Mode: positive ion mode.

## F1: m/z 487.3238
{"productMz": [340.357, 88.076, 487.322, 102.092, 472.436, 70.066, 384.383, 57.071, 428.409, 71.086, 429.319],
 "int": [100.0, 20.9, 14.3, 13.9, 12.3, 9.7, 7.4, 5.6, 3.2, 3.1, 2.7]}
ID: Ion formula C24H48NaO8+; adduct and structure open. Another ion of the same compound would help confirm this. It comes off at 9.7 min.

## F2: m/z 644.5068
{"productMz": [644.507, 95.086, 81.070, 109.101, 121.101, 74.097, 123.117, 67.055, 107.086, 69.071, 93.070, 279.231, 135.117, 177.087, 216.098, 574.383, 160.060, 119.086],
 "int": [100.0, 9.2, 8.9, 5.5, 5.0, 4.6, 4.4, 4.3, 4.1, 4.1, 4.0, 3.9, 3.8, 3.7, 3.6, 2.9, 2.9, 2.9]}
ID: By mass alone: 119.086 C9H11+, 109.101 C8H13+, 107.086 C8H11+, 95.086 C7H11+, 93.070 C7H9+. It comes off at 9.6 min.

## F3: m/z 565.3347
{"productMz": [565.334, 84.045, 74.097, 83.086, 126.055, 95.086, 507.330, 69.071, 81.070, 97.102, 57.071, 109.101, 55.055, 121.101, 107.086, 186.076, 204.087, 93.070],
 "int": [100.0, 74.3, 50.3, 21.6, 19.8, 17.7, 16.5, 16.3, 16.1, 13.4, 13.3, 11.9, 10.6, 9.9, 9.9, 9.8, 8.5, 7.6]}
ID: By mass alone: 126.055 C6H8NO2+, 109.101 C8H13+, 107.086 C8H11+, 97.102 C7H13+, 95.086 C7H11+, 93.070 C7H9+, 84.045 C4H6NO+, 83.086 C6H11+. It comes off at 9.5 min.

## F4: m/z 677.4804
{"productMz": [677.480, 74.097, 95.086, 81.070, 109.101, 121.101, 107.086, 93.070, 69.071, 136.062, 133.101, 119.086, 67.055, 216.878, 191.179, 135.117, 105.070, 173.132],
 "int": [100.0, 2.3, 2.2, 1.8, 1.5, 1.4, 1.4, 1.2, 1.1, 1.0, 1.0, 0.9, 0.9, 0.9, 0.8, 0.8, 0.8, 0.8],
 "annotation": ["C34H70NaO11+ precursor", "", "C7H11+", "C6H9+", "C8H13+", "", "C8H11+", "C7H9+", "C5H9+", "", "", "C9H11+", "C5H7+", "", "C14H23+", "", "C8H9+", "C13H17+"]}
ID: Likely formula C34H70O11 ([M+Na]+, ion C34H70NaO11+). Class: Organooxygen compounds. Another ion of the same compound would help confirm this. It comes off at 9.6 min.

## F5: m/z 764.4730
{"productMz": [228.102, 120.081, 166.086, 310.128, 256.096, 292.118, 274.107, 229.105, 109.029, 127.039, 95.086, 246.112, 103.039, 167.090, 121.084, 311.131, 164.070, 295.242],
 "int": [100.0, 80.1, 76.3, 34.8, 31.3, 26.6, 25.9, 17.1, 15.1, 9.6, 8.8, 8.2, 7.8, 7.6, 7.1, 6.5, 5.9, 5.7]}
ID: By mass alone: 127.039 C6H7O3+, 120.081 C8H10N+, 109.029 C6H5O2+, 103.039 C4H7O3+, 95.086 C7H11+. It comes off at 9.6 min.

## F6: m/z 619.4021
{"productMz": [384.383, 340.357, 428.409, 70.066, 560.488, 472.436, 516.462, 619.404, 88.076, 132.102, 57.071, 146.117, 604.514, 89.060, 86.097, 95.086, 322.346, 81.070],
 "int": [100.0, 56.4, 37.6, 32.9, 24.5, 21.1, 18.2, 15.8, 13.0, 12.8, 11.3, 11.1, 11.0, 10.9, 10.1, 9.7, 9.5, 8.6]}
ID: By mass alone: 146.117 C7H16NO2+, 132.102 C6H14NO2+, 95.086 C7H11+, 89.060 C4H9O2+, 88.076 C4H10NO+, 86.097 C5H12N+, 81.070 C6H9+. It comes off at 9.6 min.

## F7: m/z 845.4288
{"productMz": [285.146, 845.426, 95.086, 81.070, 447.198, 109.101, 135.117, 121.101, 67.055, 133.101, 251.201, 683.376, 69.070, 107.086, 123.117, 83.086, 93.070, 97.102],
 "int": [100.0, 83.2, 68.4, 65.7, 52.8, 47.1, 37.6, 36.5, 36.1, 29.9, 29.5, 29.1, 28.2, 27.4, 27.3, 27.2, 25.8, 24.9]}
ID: Precursor loses C6H10O5 to 683.376. By mass alone: 109.101 C8H13+, 107.086 C8H11+, 97.102 C7H13+, 95.086 C7H11+, 93.070 C7H9+, 83.086 C6H11+, 81.070 C6H9+. It comes off at 9.7 min.

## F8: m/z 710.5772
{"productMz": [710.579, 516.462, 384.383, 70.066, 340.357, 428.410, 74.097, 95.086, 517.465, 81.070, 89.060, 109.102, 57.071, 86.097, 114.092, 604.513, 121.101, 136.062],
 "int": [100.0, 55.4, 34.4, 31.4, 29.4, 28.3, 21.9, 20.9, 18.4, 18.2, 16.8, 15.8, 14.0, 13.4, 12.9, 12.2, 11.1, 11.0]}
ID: By mass alone: 136.062 C5H6N5+, 114.092 C6H12NO+, 109.102 C8H13+, 95.086 C7H11+, 89.060 C4H9O2+, 86.097 C5H12N+. It comes off at 9.6 min.

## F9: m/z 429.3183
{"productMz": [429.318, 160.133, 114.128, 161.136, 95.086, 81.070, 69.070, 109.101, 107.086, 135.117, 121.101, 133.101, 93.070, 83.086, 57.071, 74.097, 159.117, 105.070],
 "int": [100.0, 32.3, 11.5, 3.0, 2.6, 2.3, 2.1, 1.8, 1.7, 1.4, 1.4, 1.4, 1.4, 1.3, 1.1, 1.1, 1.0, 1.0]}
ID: Tentative composition C22H46NaO6+. Another ion of the same compound would help confirm this. It comes off at 9.7 min.

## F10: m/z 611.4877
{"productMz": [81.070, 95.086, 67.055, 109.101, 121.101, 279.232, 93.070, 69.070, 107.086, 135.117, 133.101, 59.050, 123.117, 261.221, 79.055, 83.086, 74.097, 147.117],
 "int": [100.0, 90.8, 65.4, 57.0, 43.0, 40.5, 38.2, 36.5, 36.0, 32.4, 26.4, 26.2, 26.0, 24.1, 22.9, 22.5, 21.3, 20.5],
 "annotation": ["C6H9+", "C7H11+", "C5H7+", "C8H13+", "", "C18H31O2+", "C7H9+", "C5H9+", "C8H11+", "", "", "C3H7O+", "", "C18H29O+", "C6H7+", "C6H11+", "", ""]}
ID: Tentative composition C36H67O7+. It comes off at 9.5 min.
Ranked candidates for C36H68O8 [M+H-H2O]+: CCCCCC=CCC(O)C(O)CCCCCCCC(=O)OC(CCCCCCCC(=O)O)C(O)CCCCCCCCO (in silico): 7%; CCCCCC=CCC(O)C(O)CCCCCCCC(=O)OC(CCCCCCCC(=O)O)C(O)CC(O)CCCCCC (in silico): 6%; something else: 87%

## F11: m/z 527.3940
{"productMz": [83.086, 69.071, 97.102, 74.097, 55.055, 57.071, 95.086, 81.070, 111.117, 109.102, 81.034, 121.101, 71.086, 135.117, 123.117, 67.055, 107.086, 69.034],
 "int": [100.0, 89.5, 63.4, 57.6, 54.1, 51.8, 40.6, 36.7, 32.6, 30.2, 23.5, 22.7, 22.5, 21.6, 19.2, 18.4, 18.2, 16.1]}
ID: By mass alone: 111.117 C8H15+, 109.102 C8H13+, 107.086 C8H11+, 97.102 C7H13+, 95.086 C7H11+, 83.086 C6H11+, 81.070 C6H9+, 81.034 C5H5O+. It comes off at 9.5 min.

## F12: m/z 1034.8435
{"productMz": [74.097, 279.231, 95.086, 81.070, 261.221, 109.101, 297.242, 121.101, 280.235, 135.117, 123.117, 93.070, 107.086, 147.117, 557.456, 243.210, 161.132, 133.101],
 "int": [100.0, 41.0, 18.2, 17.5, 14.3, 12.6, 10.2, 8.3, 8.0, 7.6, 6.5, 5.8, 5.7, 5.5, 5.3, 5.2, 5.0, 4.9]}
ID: By mass alone: 109.101 C8H13+, 107.086 C8H11+, 95.086 C7H11+, 93.070 C7H9+, 81.070 C6H9+, 74.097 C4H12N+. It comes off at 9.5 min.

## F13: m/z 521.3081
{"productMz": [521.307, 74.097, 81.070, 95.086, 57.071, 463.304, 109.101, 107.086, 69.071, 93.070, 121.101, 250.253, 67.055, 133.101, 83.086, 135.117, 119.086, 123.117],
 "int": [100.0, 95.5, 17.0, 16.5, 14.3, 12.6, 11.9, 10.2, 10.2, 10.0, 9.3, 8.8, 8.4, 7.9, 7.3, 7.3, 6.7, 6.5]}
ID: By mass alone: 119.086 C9H11+, 109.101 C8H13+, 107.086 C8H11+, 95.086 C7H11+, 93.070 C7H9+. It comes off at 9.6 min.

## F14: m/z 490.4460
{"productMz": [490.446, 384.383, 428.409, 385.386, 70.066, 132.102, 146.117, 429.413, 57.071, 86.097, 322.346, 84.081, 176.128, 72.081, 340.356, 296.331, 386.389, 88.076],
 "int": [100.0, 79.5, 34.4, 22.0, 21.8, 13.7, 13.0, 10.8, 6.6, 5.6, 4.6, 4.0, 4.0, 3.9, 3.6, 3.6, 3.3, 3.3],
 "annotation": ["C28H60NO5+ precursor", "C24H50NO2+", "C26H54NO3+", "", "C4H8N+", "C6H14NO2+", "C7H16NO2+", "", "C4H9+", "C5H12N+", "", "C5H10N+", "C8H18NO3+", "C4H10N+", "", "C20H42N+", "", "C4H10NO+"]}
ID: Likely formula C28H59NO5 ([M+H]+, ion C28H60NO5+). It comes off at 9.6 min.
Ranked candidates: CCCCCCCCCCCCCCCCCCN(CCOCCO)CCOCCOCCO as [M+H]+: 48%; CCCCCCCCCCCCCCCCCC[N+](CCO)(CCOCCO)CCOCCO as [M]+: 20%; something else: 32%

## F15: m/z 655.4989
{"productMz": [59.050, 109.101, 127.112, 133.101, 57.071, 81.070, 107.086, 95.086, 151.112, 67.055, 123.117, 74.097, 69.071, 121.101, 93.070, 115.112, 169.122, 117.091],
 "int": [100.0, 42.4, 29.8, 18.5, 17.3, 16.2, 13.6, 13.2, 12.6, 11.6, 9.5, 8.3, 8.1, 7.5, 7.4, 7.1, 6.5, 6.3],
 "annotation": ["C3H7O+", "C8H13+", "C8H15O+", "", "C4H9+", "C6H9+", "C8H11+", "C7H11+", "C10H15O+", "C5H7+", "", "", "C5H9+", "", "C7H9+", "C7H15O+", "C10H17O2+", "C6H13O2+"]}
ID: Ion formula C34H71O11+; adduct and structure open. This scan alone may not settle the call. It comes off at 9.7 min.

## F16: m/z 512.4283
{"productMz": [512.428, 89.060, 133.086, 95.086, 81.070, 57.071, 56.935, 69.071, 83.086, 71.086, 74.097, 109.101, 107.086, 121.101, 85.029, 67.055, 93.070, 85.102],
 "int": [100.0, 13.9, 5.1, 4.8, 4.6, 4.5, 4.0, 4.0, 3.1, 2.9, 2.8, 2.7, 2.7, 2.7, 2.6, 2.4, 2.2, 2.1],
 "annotation": ["C28H59NNaO5+ precursor", "", "", "C7H11+", "C6H9+", "C4H9+", "", "C5H9+", "C6H11+", "C5H11+", "C4H12N+", "C8H13+", "C8H11+", "", "C4H5O2+", "C5H7+", "C7H9+", "C6H13+"]}
ID: Likely formula C28H59NO5 ([M+Na]+, ion C28H59NNaO5+). Another ion of the same compound would help confirm this. It comes off at 9.7 min.

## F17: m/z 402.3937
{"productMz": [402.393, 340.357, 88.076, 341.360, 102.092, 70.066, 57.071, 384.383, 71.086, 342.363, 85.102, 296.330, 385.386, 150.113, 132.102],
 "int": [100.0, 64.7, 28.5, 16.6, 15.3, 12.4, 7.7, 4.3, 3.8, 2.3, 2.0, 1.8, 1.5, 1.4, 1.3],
 "annotation": ["C24H52NO3+ precursor", "C22H46NO+", "C4H10NO+", "", "C5H12NO+", "C4H8N+", "C4H9+", "C24H50NO2+", "C5H11+", "", "", "", "", "", ""]}
ID: Tentatively 2-[2-(2-hydroxyethoxy)ethyl-octadecylamino]ethanol, CCCCCCCCCCCCCCCCCCN(CCO)CCOCCO or a related isomer (C24H51NO3, [M+H]+). It comes off at 9.6 min.
Ranked candidates for C24H51NO3 [M+H]+: 2-[2-(2-hydroxyethoxy)ethyl-octadecylamino]ethanol, CCCCCCCCCCCCCCCCCCN(CCO)CCOCCO: 63%; something else: 37%

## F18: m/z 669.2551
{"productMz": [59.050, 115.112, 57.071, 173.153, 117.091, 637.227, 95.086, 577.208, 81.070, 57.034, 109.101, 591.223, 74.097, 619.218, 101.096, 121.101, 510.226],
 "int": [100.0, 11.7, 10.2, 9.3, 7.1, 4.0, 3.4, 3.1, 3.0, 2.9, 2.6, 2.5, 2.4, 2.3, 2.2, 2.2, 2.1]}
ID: By mass alone: 173.153 C10H21O2+, 117.091 C6H13O2+, 115.112 C7H15O+. It comes off at 9.7 min.

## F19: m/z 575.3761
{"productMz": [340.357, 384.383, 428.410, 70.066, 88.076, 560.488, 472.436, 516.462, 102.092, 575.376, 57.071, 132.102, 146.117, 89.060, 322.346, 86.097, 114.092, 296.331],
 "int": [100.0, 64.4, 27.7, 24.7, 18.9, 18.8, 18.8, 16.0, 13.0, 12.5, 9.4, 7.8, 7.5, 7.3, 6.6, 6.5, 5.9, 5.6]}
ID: By mass alone: 146.117 C7H16NO2+, 132.102 C6H14NO2+, 114.092 C6H12NO+, 102.092 C5H12NO+, 89.060 C4H9O2+, 88.076 C4H10NO+, 86.097 C5H12N+. It comes off at 9.6 min.

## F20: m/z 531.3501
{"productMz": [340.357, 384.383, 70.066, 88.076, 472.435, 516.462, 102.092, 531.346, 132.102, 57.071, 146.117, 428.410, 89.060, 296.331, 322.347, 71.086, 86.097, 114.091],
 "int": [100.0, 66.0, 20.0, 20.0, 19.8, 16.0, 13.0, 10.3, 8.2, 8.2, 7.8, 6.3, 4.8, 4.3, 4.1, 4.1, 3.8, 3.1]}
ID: By mass alone: 146.117 C7H16NO2+, 132.102 C6H14NO2+, 102.092 C5H12NO+, 88.076 C4H10NO+. It comes off at 9.7 min.

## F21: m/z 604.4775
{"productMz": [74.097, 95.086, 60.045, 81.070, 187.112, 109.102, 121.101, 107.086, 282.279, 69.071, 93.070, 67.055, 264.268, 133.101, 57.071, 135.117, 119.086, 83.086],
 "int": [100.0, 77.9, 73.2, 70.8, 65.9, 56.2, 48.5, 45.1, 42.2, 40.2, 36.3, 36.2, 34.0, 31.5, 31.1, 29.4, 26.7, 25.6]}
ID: By mass alone: 119.086 C9H11+, 109.102 C8H13+, 107.086 C8H11+, 95.086 C7H11+, 93.070 C7H9+, 81.070 C6H9+. It comes off at 9.7 min.

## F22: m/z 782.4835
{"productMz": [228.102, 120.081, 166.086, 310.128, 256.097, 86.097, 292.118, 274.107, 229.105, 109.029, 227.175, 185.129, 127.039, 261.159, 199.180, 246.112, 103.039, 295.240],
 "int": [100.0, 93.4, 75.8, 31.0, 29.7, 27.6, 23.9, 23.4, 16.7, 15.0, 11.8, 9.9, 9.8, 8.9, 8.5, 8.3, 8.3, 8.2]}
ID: By mass alone: 127.039 C6H7O3+, 120.081 C8H10N+, 109.029 C6H5O2+, 103.039 C4H7O3+, 86.097 C5H12N+. It comes off at 9.6 min.

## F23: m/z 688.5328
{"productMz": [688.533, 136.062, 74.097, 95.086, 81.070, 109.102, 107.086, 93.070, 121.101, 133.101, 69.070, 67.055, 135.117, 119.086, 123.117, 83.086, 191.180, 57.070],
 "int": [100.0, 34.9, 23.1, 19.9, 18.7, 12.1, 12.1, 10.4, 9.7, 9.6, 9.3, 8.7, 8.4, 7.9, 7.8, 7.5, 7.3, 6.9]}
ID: By mass alone: 136.062 C5H6N5+, 119.086 C9H11+, 109.102 C8H13+, 107.086 C8H11+, 95.086 C7H11+, 93.070 C7H9+, 83.086 C6H11+, 81.070 C6H9+. It comes off at 9.6 min.

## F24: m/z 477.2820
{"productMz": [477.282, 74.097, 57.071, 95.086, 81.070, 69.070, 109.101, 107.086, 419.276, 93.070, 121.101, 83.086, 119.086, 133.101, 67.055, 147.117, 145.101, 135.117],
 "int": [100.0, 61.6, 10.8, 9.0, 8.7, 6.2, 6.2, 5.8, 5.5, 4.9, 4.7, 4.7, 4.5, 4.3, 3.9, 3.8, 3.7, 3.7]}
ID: By mass alone: 119.086 C9H11+, 109.101 C8H13+, 107.086 C8H11+, 95.086 C7H11+, 93.070 C7H9+, 81.070 C6H9+. It comes off at 9.6 min.

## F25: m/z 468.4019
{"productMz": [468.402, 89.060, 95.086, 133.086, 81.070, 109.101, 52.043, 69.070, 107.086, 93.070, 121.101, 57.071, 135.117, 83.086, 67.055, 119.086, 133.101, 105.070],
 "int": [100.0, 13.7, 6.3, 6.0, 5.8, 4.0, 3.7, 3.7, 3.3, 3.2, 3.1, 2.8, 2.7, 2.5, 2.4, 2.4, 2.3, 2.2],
 "annotation": ["C26H55NNaO4+ precursor", "", "C7H11+", "", "C6H9+", "C8H13+", "", "C5H9+", "C8H11+", "C7H9+", "", "C4H9+", "", "C6H11+", "C5H7+", "C9H11+", "", "C8H9+"]}
ID: Likely formula C26H55NO4 ([M+Na]+, ion C26H55NNaO4+). Another ion of the same compound would help confirm this. It comes off at 9.6 min.

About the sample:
Source given for the study: environmental samples
Mass spectrometer: Q Exactive HF
Preparation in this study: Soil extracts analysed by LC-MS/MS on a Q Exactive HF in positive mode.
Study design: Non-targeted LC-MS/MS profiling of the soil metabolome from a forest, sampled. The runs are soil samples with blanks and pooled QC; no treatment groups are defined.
Material: forest soil
Method: positive mode LC-MS/MS, Q Exactive HF
Setting: forest
Data set: Tuebingen Forest Soil Meta-Metabolome
